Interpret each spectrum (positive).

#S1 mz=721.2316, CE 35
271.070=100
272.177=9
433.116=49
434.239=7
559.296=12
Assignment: Best ion formula, uncertain: C34H41O17+. This scan alone may not settle the call. Much of the strong signal is not assigned to this ion. Retention time: 52.0 min.

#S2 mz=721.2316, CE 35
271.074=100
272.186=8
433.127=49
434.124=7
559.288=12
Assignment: Best ion formula, uncertain: C34H41O17+. This scan alone may not settle the call. Retention time: 52.0 min.

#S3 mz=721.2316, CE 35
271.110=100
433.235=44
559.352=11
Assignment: Best ion formula, uncertain: C34H41O17+. This scan alone may not settle the call. Retention time: 52.0 min.

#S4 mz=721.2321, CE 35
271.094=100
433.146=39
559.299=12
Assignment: Best ion formula, uncertain: C32H42NaO17+. Retention time: 52.1 min.
Annotated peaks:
271.094: C14H16NaO4+
433.146: C20H26NaO9+

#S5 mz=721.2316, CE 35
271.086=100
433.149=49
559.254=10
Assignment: Best ion formula, uncertain: C34H41O17+. This scan alone may not settle the call. Much of the strong signal is not assigned to this ion. Retention time: 52.0 min.

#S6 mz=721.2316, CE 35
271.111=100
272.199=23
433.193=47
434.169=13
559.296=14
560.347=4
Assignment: Best ion formula, uncertain: C34H41O17+. This scan alone may not settle the call. Retention time: 52.0 min.
Annotated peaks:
271.111: C20H15O+

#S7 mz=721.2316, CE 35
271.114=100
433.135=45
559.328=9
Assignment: Best ion formula, uncertain: C34H41O17+. This scan alone may not settle the call. Retention time: 52.0 min.

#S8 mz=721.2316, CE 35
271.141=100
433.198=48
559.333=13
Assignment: Best ion formula, uncertain: C34H41O17+. This scan alone may not settle the call. Retention time: 52.1 min.

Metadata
Listed for the study as a whole: Petroselinum crispum, blank sample
Instrument: LTQ-FT (Thermo Fisher Scientific)
Run details: organism: Petroselinum crispum; cultivar: Paramount; treatment: cultivation shelf grown, 34S labeled
Title: LC-MS analysis of parsley
Repository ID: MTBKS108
